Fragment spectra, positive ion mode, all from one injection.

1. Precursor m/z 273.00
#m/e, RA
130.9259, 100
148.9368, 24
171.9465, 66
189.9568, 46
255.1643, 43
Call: Likely inorganic or metal-containing ion. Retention 533 s.

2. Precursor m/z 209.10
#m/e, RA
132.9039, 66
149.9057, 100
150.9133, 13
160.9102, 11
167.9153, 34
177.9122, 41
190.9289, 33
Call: Likely inorganic or metal-containing ion. Retention 533 s.

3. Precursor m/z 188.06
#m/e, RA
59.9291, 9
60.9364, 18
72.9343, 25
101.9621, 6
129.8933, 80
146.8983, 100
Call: Likely inorganic or metal-containing ion. Retention 534 s.

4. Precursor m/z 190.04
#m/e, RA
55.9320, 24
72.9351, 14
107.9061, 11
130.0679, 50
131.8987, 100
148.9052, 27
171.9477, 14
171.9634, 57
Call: Likely inorganic or metal-containing ion. A better scan would help confirm this. Retention 534 s.

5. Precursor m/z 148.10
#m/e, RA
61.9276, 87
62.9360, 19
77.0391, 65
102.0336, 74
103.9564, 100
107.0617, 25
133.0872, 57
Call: Likely inorganic or metal-containing ion. A better scan would help confirm this. Retention 534 s.

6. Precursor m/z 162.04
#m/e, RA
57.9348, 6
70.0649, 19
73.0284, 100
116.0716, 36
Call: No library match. No confident formula. Retention 534 s.

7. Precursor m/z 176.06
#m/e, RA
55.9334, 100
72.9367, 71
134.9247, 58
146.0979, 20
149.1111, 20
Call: Likely inorganic or metal-containing ion. A better scan would help confirm this. Retention 534 s.

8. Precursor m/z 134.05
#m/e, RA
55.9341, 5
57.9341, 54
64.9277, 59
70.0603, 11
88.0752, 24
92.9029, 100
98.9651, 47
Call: Likely inorganic or metal-containing ion. Retention 534 s.

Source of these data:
MS platform: ABI Sciex 5600 TripleTOF
Run type: standard
This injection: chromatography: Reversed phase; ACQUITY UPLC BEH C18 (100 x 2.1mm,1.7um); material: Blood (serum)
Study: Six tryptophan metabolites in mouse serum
